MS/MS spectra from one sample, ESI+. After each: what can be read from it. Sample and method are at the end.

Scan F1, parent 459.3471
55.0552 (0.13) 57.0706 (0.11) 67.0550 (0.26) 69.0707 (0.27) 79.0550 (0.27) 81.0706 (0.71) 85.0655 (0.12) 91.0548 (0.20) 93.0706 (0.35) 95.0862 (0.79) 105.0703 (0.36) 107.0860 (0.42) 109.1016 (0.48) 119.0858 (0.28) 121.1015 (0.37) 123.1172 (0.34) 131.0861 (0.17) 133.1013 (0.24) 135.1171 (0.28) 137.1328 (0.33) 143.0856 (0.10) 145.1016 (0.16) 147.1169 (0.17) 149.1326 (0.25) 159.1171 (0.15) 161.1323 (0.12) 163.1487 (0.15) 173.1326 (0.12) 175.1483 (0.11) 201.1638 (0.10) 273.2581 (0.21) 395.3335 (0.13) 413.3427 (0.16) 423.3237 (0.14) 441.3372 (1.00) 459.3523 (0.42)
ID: Likely formula C29H46O4 ([M+H]+, ion C29H47O4+). Likely class: Prenol lipids. CE 27.5.
Assigned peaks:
- m/z 459.3523 precursor
- m/z 441.3372 C29H45O3+ (H2O lost)
- m/z 413.3427 C28H45O2+ (CH2O2 lost)
- m/z 273.2581 C20H33+
- m/z 201.1638 C15H21+
- m/z 175.1483 C13H19+
- m/z 173.1326 C13H17+
- m/z 163.1487 C12H19+
- m/z 161.1323 C12H17+
- m/z 159.1171 C12H15+
- m/z 149.1326 C11H17+
- m/z 147.1169 C11H15+
- m/z 145.1016 C11H13+
- m/z 143.0856 C11H11+
- m/z 137.1328 C10H17+
- m/z 135.1171 C10H15+
- m/z 133.1013 C10H13+
- m/z 131.0861 C10H11+
- m/z 123.1172 C9H15+
- m/z 121.1015 C9H13+
- m/z 119.0858 C9H11+
- m/z 109.1016 C8H13+
- m/z 107.0860 C8H11+
- m/z 105.0703 C8H9+
- m/z 95.0862 C7H11+
- m/z 93.0706 C7H9+
- m/z 91.0548 C7H7+
- m/z 85.0655 C5H9O+
- m/z 81.0706 C6H9+
- m/z 79.0550 C6H7+
- m/z 69.0707 C5H9+
- m/z 67.0550 C5H7+
- m/z 57.0706 C4H9+
- m/z 55.0552 C4H7+

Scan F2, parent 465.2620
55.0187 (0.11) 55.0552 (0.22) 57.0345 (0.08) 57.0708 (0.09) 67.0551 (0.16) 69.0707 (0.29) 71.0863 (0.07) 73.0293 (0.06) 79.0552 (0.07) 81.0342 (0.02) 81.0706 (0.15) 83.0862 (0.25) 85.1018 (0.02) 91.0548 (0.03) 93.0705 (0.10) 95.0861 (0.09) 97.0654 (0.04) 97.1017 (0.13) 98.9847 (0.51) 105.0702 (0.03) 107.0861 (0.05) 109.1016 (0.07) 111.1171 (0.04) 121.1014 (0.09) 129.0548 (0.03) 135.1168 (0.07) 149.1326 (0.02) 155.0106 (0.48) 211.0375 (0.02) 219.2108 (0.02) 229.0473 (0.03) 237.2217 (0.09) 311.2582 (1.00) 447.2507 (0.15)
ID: Likely the lipid LPG 16:1 (C22H43O9P, [M+H-H2O]+). CE 27.5.
Assigned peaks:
- m/z 447.2507 C22H40O7P+ (H2O lost)
- m/z 311.2582 C19H35O3+
- m/z 237.2217 C16H29O+
- m/z 155.0106 C3H8O5P+
- m/z 135.1168 C10H15+
- m/z 121.1014 C9H13+
- m/z 109.1016 C8H13+
- m/z 107.0861 C8H11+
- m/z 98.9847 H4O4P+
- m/z 97.1017 C7H13+
- m/z 97.0654 C6H9O+
- m/z 95.0861 C7H11+
- m/z 93.0705 C7H9+
- m/z 83.0862 C6H11+
- m/z 81.0706 C6H9+
- m/z 79.0552 C6H7+
- m/z 73.0293 C3H5O2+
- m/z 71.0863 C5H11+
- m/z 69.0707 C5H9+
- m/z 67.0551 C5H7+
- m/z 57.0708 C4H9+
- m/z 57.0345 C3H5O+
- m/z 55.0552 C4H7+
- m/z 55.0187 C3H3O+

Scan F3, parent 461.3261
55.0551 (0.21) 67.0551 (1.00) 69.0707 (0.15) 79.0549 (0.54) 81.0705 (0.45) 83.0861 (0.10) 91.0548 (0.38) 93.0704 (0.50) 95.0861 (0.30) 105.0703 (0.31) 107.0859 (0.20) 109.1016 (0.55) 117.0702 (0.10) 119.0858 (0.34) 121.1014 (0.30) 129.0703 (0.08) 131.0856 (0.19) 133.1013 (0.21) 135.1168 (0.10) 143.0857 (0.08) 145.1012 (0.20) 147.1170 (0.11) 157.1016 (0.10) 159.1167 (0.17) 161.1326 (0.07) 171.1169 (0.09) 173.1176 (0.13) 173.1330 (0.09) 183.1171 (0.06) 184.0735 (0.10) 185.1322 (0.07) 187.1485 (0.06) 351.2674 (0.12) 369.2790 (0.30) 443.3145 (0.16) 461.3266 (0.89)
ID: Ion formula probably C28H45O5+. CE 27.5.
Assigned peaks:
- m/z 461.3266 precursor
- m/z 369.2790 C25H37O2+ (C3H8O3 lost)
- m/z 187.1485 C14H19+
- m/z 185.1322 C14H17+
- m/z 184.0735 C9H12O4+•
- m/z 183.1171 C14H15+
- m/z 173.1330 C13H17+
- m/z 173.1176 C9H17O3+
- m/z 171.1169 C13H15+
- m/z 161.1326 C12H17+
- m/z 159.1167 C12H15+
- m/z 157.1016 C12H13+
- m/z 147.1170 C11H15+
- m/z 145.1012 C11H13+
- m/z 143.0857 C11H11+
- m/z 135.1168 C10H15+
- m/z 133.1013 C10H13+
- m/z 131.0856 C10H11+
- m/z 129.0703 C10H9+
- m/z 121.1014 C9H13+
- m/z 119.0858 C9H11+
- m/z 117.0702 C9H9+
- m/z 109.1016 C8H13+
- m/z 107.0859 C8H11+
- m/z 105.0703 C8H9+
- m/z 95.0861 C7H11+
- m/z 93.0704 C7H9+
- m/z 91.0548 C7H7+
- m/z 83.0861 C6H11+
- m/z 81.0705 C6H9+
- m/z 79.0549 C6H7+
- m/z 69.0707 C5H9+
- m/z 67.0551 C5H7+
- m/z 55.0551 C4H7+

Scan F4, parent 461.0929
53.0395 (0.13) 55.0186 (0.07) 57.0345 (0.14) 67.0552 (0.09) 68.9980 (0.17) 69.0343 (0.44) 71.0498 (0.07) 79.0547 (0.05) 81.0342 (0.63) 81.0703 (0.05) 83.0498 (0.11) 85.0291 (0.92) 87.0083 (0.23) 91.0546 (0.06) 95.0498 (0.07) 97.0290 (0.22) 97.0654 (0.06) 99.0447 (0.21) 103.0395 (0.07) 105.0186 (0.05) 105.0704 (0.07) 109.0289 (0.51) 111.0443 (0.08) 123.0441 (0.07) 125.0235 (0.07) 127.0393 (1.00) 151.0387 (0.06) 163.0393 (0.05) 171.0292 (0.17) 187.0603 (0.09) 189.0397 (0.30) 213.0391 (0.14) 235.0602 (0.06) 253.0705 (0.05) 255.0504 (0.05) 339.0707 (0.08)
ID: Ion formula probably C18H21O14+. CE 27.5.
Assigned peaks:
- m/z 255.0504 C11H11O7+
- m/z 253.0705 C12H13O6+
- m/z 235.0602 C12H11O5+
- m/z 213.0391 C9H9O6+
- m/z 189.0397 C7H9O6+
- m/z 187.0603 C8H11O5+
- m/z 171.0292 C7H7O5+
- m/z 163.0393 C9H7O3+
- m/z 151.0387 C8H7O3+
- m/z 127.0393 C6H7O3+
- m/z 125.0235 C6H5O3+
- m/z 123.0441 C7H7O2+
- m/z 111.0443 C6H7O2+
- m/z 109.0289 C6H5O2+
- m/z 105.0704 C8H9+
- m/z 105.0186 C3H5O4+
- m/z 103.0395 C4H7O3+
- m/z 99.0447 C5H7O2+
- m/z 97.0654 C6H9O+
- m/z 97.0290 C5H5O2+
- m/z 95.0498 C6H7O+
- m/z 91.0546 C7H7+
- m/z 87.0083 C3H3O3+
- m/z 85.0291 C4H5O2+
- m/z 83.0498 C5H7O+
- m/z 81.0703 C6H9+
- m/z 81.0342 C5H5O+
- m/z 79.0547 C6H7+
- m/z 71.0498 C4H7O+
- m/z 69.0343 C4H5O+
- m/z 68.9980 C3HO2+
- m/z 67.0552 C5H7+
- m/z 57.0345 C3H5O+
- m/z 55.0186 C3H3O+
- m/z 53.0395 C4H5+

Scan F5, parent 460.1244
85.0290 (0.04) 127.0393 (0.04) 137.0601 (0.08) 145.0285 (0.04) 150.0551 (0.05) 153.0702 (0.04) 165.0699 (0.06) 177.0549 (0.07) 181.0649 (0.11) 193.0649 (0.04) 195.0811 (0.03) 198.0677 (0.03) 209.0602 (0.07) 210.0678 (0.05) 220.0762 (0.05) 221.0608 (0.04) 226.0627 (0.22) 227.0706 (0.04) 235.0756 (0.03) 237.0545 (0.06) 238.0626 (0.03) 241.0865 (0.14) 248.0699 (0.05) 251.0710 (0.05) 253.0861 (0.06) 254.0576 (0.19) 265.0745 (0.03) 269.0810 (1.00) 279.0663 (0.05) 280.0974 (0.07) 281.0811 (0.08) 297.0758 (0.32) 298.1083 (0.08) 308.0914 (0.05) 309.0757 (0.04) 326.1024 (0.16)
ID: Formula candidates: C22H22NO10+ (score 0.88, explains 97%); C23H26NO5S2+ (score 0.10, explains 100%). Under C22H22NO10+: fragment formulas: 326.1024 C18H16NO5+, 309.0757 C18H13O5+, 298.1083 C17H16NO4+, 297.0758 C17H13O5+, 281.0811 C17H13O4+, 280.0974 C17H14NO3+, 279.0663 C17H11O4+, 269.0810 C16H13O4+, 253.0861 C16H13O3+, 251.0710 C16H11O3+, 241.0865 C15H13O3+, 237.0545 C15H9O3+, 221.0608 C15H9O2+, 220.0762 C15H10NO+, 209.0602 C14H9O2+, 193.0649 C14H9O+, 181.0649 C13H9O+, 177.0549 C10H9O3+, 165.0699 C13H9+, 153.0702 C12H9+, 150.0551 C8H8NO2+, 137.0601 C8H9O2+, 127.0393 C6H7O3+, 85.0290 C4H5O2+. CE 27.5.

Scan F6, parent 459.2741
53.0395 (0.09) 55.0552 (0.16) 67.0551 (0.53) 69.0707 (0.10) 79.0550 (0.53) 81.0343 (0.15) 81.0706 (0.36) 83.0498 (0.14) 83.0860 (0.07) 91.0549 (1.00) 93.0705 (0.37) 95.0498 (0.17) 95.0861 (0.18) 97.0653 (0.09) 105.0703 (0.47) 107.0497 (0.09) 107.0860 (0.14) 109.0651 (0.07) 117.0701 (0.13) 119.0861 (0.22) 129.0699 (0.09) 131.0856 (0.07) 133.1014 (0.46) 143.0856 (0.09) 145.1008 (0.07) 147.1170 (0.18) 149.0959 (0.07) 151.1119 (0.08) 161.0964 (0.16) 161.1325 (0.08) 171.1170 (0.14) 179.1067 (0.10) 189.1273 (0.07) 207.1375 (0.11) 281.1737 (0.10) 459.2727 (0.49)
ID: Ion formula probably C27H39O6+. CE 27.5.
Assigned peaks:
- m/z 459.2727 precursor
- m/z 207.1375 C13H19O2+
- m/z 189.1273 C13H17O+
- m/z 179.1067 C11H15O2+
- m/z 171.1170 C13H15+
- m/z 161.1325 C12H17+
- m/z 161.0964 C11H13O+
- m/z 151.1119 C10H15O+
- m/z 149.0959 C10H13O+
- m/z 147.1170 C11H15+
- m/z 145.1008 C11H13+
- m/z 143.0856 C11H11+
- m/z 133.1014 C10H13+
- m/z 131.0856 C10H11+
- m/z 129.0699 C10H9+
- m/z 119.0861 C9H11+
- m/z 117.0701 C9H9+
- m/z 109.0651 C7H9O+
- m/z 107.0860 C8H11+
- m/z 107.0497 C7H7O+
- m/z 105.0703 C8H9+
- m/z 97.0653 C6H9O+
- m/z 95.0861 C7H11+
- m/z 95.0498 C6H7O+
- m/z 93.0705 C7H9+
- m/z 91.0549 C7H7+
- m/z 83.0860 C6H11+
- m/z 83.0498 C5H7O+
- m/z 81.0706 C6H9+
- m/z 81.0343 C5H5O+
- m/z 79.0550 C6H7+
- m/z 69.0707 C5H9+
- m/z 67.0551 C5H7+
- m/z 55.0552 C4H7+
- m/z 53.0395 C4H5+

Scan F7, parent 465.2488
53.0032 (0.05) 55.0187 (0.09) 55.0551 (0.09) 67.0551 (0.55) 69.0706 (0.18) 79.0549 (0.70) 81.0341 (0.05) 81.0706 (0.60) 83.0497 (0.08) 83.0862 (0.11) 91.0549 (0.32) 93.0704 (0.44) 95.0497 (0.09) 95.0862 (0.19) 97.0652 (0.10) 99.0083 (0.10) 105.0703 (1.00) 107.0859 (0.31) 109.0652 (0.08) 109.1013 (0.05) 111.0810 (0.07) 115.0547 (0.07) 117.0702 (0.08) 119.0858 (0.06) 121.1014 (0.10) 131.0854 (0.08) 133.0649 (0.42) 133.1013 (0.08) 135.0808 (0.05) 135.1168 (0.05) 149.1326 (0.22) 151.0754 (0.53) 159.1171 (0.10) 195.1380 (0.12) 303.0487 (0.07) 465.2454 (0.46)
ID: Ion formula probably C25H37O8+. CE 27.5.
Assigned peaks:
- m/z 465.2454 precursor
- m/z 195.1380 C12H19O2+
- m/z 159.1171 C12H15+
- m/z 151.0754 C9H11O2+
- m/z 149.1326 C11H17+
- m/z 135.1168 C10H15+
- m/z 135.0808 C9H11O+
- m/z 133.1013 C10H13+
- m/z 133.0649 C9H9O+
- m/z 131.0854 C10H11+
- m/z 121.1014 C9H13+
- m/z 119.0858 C9H11+
- m/z 117.0702 C9H9+
- m/z 115.0547 C9H7+
- m/z 111.0810 C7H11O+
- m/z 109.1013 C8H13+
- m/z 109.0652 C7H9O+
- m/z 107.0859 C8H11+
- m/z 105.0703 C8H9+
- m/z 99.0083 C4H3O3+
- m/z 97.0652 C6H9O+
- m/z 95.0862 C7H11+
- m/z 95.0497 C6H7O+
- m/z 93.0704 C7H9+
- m/z 91.0549 C7H7+
- m/z 83.0862 C6H11+
- m/z 83.0497 C5H7O+
- m/z 81.0706 C6H9+
- m/z 81.0341 C5H5O+
- m/z 79.0549 C6H7+
- m/z 69.0706 C5H9+
- m/z 67.0551 C5H7+
- m/z 55.0551 C4H7+
- m/z 55.0187 C3H3O+
- m/z 53.0032 C3HO+

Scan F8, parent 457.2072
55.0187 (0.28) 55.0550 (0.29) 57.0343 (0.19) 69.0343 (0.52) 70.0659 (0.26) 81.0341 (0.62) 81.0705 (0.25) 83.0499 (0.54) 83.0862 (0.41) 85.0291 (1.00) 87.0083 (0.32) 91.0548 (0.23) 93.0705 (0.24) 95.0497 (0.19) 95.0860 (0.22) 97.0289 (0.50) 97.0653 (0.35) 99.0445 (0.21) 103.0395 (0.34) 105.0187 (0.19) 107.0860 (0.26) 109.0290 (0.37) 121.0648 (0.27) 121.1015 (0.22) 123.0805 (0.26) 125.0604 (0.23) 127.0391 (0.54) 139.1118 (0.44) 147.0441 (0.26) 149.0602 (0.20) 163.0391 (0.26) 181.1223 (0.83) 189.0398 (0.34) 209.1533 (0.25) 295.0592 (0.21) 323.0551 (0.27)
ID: Small ions: 139.1118 C9H15O+, 127.0391 C6H7O3+, 125.0604 C7H9O2+, 123.0805 C8H11O+, 121.1015 C9H13+, 121.0648 C8H9O+, 109.0290 C6H5O2+, 107.0860 C8H11+, 105.0187 C3H5O4+, 103.0395 C4H7O3+, 99.0445 C5H7O2+, 97.0653 C6H9O+, 97.0289 C5H5O2+, 95.0860 C7H11+, 95.0497 C6H7O+, 93.0705 C7H9+, 91.0548 C7H7+, 87.0083 C3H3O3+, 85.0291 C4H5O2+, 83.0862 C6H11+, 81.0705 C6H9+, 81.0341 C5H5O+. Possible markers: 91.0548 (benzyl or tropylium). CE 27.5.

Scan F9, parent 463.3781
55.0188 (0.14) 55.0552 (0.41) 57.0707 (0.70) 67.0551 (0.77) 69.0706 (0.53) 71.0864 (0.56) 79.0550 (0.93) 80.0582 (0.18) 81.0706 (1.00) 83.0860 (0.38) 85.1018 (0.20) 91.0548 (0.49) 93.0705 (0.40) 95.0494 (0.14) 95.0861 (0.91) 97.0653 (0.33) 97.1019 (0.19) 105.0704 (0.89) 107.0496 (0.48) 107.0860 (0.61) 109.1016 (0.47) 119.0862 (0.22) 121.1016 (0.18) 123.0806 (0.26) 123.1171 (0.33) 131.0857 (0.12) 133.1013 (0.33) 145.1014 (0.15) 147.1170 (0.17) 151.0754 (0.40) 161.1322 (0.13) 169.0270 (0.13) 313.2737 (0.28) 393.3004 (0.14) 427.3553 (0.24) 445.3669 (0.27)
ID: Likely formula C29H50O4 ([M+H]+, ion C29H51O4+). CE 27.5.
Assigned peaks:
- m/z 393.3004 C24H41O4+ (C5H10 lost)
- m/z 313.2737 C19H37O3+
- m/z 161.1322 C12H17+
- m/z 151.0754 C9H11O2+
- m/z 147.1170 C11H15+
- m/z 145.1014 C11H13+
- m/z 133.1013 C10H13+
- m/z 131.0857 C10H11+
- m/z 123.1171 C9H15+
- m/z 123.0806 C8H11O+
- m/z 121.1016 C9H13+
- m/z 119.0862 C9H11+
- m/z 109.1016 C8H13+
- m/z 107.0860 C8H11+
- m/z 107.0496 C7H7O+
- m/z 105.0704 C8H9+
- m/z 97.1019 C7H13+
- m/z 97.0653 C6H9O+
- m/z 95.0861 C7H11+
- m/z 95.0494 C6H7O+
- m/z 93.0705 C7H9+
- m/z 91.0548 C7H7+
- m/z 85.1018 C6H13+
- m/z 83.0860 C6H11+
- m/z 81.0706 C6H9+
- m/z 79.0550 C6H7+
- m/z 71.0864 C5H11+
- m/z 69.0706 C5H9+
- m/z 67.0551 C5H7+
- m/z 57.0707 C4H9+
- m/z 55.0552 C4H7+
- m/z 55.0188 C3H3O+

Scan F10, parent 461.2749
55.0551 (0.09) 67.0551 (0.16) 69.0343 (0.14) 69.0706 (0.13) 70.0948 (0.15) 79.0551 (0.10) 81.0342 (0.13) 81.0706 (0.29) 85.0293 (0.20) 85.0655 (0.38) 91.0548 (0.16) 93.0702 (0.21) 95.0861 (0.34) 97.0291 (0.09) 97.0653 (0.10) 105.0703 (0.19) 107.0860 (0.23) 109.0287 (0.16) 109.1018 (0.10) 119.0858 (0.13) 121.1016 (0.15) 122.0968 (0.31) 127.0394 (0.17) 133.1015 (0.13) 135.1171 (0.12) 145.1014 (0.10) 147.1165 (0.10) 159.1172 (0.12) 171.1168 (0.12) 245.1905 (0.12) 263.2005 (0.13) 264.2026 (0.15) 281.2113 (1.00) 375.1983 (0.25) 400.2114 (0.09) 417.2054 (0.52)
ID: Ion formula probably C23H41O9+. CE 27.5.
Assigned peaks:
- m/z 281.2113 C17H29O3+
- m/z 263.2005 C17H27O2+
- m/z 245.1905 C17H25O+
- m/z 171.1168 C13H15+
- m/z 159.1172 C12H15+
- m/z 147.1165 C11H15+
- m/z 145.1014 C11H13+
- m/z 135.1171 C10H15+
- m/z 133.1015 C10H13+
- m/z 127.0394 C6H7O3+
- m/z 121.1016 C9H13+
- m/z 119.0858 C9H11+
- m/z 109.1018 C8H13+
- m/z 109.0287 C6H5O2+
- m/z 107.0860 C8H11+
- m/z 105.0703 C8H9+
- m/z 97.0653 C6H9O+
- m/z 97.0291 C5H5O2+
- m/z 95.0861 C7H11+
- m/z 93.0702 C7H9+
- m/z 91.0548 C7H7+
- m/z 85.0655 C5H9O+
- m/z 85.0293 C4H5O2+
- m/z 81.0706 C6H9+
- m/z 81.0342 C5H5O+
- m/z 79.0551 C6H7+
- m/z 69.0706 C5H9+
- m/z 69.0343 C4H5O+
- m/z 67.0551 C5H7+
- m/z 55.0551 C4H7+

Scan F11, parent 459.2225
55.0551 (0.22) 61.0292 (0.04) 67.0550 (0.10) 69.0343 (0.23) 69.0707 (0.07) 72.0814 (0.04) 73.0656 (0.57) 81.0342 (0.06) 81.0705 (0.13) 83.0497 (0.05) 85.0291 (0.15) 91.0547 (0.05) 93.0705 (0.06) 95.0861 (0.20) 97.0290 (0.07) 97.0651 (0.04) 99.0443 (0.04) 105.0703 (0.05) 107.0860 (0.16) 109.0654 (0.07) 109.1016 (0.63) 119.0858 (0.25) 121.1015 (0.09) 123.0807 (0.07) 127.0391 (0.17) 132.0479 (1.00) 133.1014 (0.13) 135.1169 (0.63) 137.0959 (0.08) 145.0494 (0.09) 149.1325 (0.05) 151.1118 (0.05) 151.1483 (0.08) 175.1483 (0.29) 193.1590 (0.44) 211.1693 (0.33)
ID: Composition C22H35O10+; not identified further. Likely class: Fatty Acyls. CE 27.5.
Assigned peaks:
- m/z 211.1693 C13H23O2+
- m/z 193.1590 C13H21O+
- m/z 175.1483 C13H19+
- m/z 151.1483 C11H19+
- m/z 151.1118 C10H15O+
- m/z 149.1325 C11H17+
- m/z 145.0494 C6H9O4+
- m/z 137.0959 C9H13O+
- m/z 135.1169 C10H15+
- m/z 133.1014 C10H13+
- m/z 127.0391 C6H7O3+
- m/z 123.0807 C8H11O+
- m/z 121.1015 C9H13+
- m/z 119.0858 C9H11+
- m/z 109.1016 C8H13+
- m/z 109.0654 C7H9O+
- m/z 107.0860 C8H11+
- m/z 105.0703 C8H9+
- m/z 97.0290 C5H5O2+
- m/z 95.0861 C7H11+
- m/z 93.0705 C7H9+
- m/z 91.0547 C7H7+
- m/z 85.0291 C4H5O2+
- m/z 83.0497 C5H7O+
- m/z 81.0705 C6H9+
- m/z 81.0342 C5H5O+
- m/z 73.0656 C4H9O+
- m/z 69.0707 C5H9+
- m/z 69.0343 C4H5O+
- m/z 67.0550 C5H7+
- m/z 55.0551 C4H7+

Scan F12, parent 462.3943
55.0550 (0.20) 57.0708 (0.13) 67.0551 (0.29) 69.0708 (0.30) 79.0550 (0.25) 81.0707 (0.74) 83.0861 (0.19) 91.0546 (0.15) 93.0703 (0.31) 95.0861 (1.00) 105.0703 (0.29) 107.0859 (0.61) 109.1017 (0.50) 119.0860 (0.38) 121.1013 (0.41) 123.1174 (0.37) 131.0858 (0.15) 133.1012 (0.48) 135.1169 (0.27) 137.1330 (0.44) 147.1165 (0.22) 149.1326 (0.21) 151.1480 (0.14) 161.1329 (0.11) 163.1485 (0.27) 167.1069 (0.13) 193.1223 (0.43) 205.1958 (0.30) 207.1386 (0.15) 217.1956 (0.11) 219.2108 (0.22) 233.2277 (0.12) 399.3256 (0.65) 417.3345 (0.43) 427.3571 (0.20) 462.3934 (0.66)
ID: Ion formula probably C29H52NO3+. CE 27.5.
Assigned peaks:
- m/z 462.3934 precursor
- m/z 427.3571 C29H47O2+ (H2O + NH3 lost)
- m/z 399.3256 C27H43O2+ (C2H9NO lost)
- m/z 233.2277 C17H29+
- m/z 219.2108 C16H27+
- m/z 217.1956 C16H25+
- m/z 207.1386 C13H19O2+
- m/z 205.1958 C15H25+
- m/z 193.1223 C12H17O2+
- m/z 167.1069 C10H15O2+
- m/z 163.1485 C12H19+
- m/z 161.1329 C12H17+
- m/z 151.1480 C11H19+
- m/z 149.1326 C11H17+
- m/z 147.1165 C11H15+
- m/z 137.1330 C10H17+
- m/z 135.1169 C10H15+
- m/z 133.1012 C10H13+
- m/z 131.0858 C10H11+
- m/z 123.1174 C9H15+
- m/z 121.1013 C9H13+
- m/z 119.0860 C9H11+
- m/z 109.1017 C8H13+
- m/z 107.0859 C8H11+
- m/z 105.0703 C8H9+
- m/z 95.0861 C7H11+
- m/z 93.0703 C7H9+
- m/z 91.0546 C7H7+
- m/z 83.0861 C6H11+
- m/z 81.0707 C6H9+
- m/z 79.0550 C6H7+
- m/z 69.0708 C5H9+
- m/z 67.0551 C5H7+
- m/z 57.0708 C4H9+
- m/z 55.0550 C4H7+

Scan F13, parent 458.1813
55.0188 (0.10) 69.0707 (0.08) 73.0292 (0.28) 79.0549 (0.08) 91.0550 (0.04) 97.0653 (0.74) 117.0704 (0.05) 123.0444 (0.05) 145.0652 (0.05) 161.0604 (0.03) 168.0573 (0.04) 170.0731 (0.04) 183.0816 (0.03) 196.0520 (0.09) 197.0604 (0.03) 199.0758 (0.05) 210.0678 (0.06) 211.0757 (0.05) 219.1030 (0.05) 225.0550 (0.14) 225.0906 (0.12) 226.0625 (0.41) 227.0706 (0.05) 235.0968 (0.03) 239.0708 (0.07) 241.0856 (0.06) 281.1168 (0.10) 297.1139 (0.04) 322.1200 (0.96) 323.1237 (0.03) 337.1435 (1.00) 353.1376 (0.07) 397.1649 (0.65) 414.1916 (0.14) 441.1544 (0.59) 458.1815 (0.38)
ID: Losses from the precursor: CO2 to 414.1916. Small ions: 97.0653 C6H9O+, 79.0549 C6H7+. CE 27.5.

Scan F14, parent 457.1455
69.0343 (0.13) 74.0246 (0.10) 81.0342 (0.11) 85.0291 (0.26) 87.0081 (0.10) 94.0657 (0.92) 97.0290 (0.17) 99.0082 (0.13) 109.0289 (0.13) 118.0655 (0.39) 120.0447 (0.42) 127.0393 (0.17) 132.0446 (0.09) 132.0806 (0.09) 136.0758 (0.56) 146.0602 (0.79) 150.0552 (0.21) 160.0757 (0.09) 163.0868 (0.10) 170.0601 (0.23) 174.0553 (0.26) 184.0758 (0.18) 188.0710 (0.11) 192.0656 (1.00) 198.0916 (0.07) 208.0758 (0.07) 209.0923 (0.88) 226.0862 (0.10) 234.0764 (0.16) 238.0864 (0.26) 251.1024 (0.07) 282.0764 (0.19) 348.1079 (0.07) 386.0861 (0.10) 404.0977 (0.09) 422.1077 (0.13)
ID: Ion formula probably C19H25N2O11+. CE 27.5.
Assigned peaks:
- m/z 404.0977 C19H18NO9+ (2 H2O + NH3 lost)
- m/z 348.1079 C17H18NO7+
- m/z 282.0764 C16H12NO4+
- m/z 251.1024 C12H15N2O4+
- m/z 238.0864 C15H12NO2+
- m/z 234.0764 C12H12NO4+
- m/z 226.0862 C14H12NO2+
- m/z 209.0923 C10H13N2O3+
- m/z 208.0758 C14H10NO+
- m/z 198.0916 C13H12NO+
- m/z 192.0656 C10H10NO3+
- m/z 188.0710 C11H10NO2+
- m/z 184.0758 C12H10NO+
- m/z 174.0553 C10H8NO2+
- m/z 170.0601 C11H8NO+
- m/z 163.0868 C9H11N2O+
- m/z 160.0757 C10H10NO+
- m/z 150.0552 C8H8NO2+
- m/z 146.0602 C9H8NO+
- m/z 136.0758 C8H10NO+
- m/z 132.0806 C9H10N+
- m/z 132.0446 C8H6NO+
- m/z 127.0393 C6H7O3+
- m/z 120.0447 C7H6NO+
- m/z 118.0655 C8H8N+
- m/z 109.0289 C6H5O2+
- m/z 99.0082 C4H3O3+
- m/z 97.0290 C5H5O2+
- m/z 94.0657 C6H8N+
- m/z 87.0081 C3H3O3+
- m/z 85.0291 C4H5O2+
- m/z 81.0342 C5H5O+
- m/z 74.0246 C2H4NO2+
- m/z 69.0343 C4H5O+

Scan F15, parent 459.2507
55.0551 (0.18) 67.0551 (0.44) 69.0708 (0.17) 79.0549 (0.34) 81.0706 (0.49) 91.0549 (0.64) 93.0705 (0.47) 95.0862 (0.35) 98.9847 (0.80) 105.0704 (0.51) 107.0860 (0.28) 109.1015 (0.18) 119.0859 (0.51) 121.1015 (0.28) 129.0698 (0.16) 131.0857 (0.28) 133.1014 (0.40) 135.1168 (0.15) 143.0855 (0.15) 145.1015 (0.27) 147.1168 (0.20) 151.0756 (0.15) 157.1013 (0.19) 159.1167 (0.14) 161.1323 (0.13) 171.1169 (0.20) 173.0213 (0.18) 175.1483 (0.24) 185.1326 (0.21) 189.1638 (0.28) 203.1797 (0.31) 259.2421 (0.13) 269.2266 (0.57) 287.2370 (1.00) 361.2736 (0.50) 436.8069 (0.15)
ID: A weak lead: LPA 20:4, C23H39O7P, [M+H]+. CE 27.5.
Assigned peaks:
- m/z 361.2736 C23H37O3+ (H3PO4 lost)
- m/z 287.2370 C20H31O+
- m/z 269.2266 C20H29+
- m/z 259.2421 C19H31+
- m/z 203.1797 C15H23+
- m/z 189.1638 C14H21+
- m/z 185.1326 C14H17+
- m/z 175.1483 C13H19+
- m/z 173.0213 C3H10O6P+
- m/z 171.1169 C13H15+
- m/z 161.1323 C12H17+
- m/z 159.1167 C12H15+
- m/z 157.1013 C12H13+
- m/z 151.0756 C9H11O2+
- m/z 147.1168 C11H15+
- m/z 145.1015 C11H13+
- m/z 143.0855 C11H11+
- m/z 135.1168 C10H15+
- m/z 133.1014 C10H13+
- m/z 131.0857 C10H11+
- m/z 129.0698 C10H9+
- m/z 121.1015 C9H13+
- m/z 119.0859 C9H11+
- m/z 109.1015 C8H13+
- m/z 107.0860 C8H11+
- m/z 105.0704 C8H9+
- m/z 98.9847 H4O4P+
- m/z 95.0862 C7H11+
- m/z 93.0705 C7H9+
- m/z 91.0549 C7H7+
- m/z 81.0706 C6H9+
- m/z 79.0549 C6H7+
- m/z 69.0708 C5H9+
- m/z 67.0551 C5H7+
- m/z 55.0551 C4H7+

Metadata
Study organism: Adiantum capillus-veneris
Instrument: Q Exactive
Title: Reference metabolome of Adiantum capillus-veneris, several tissues, redundant spectra removed
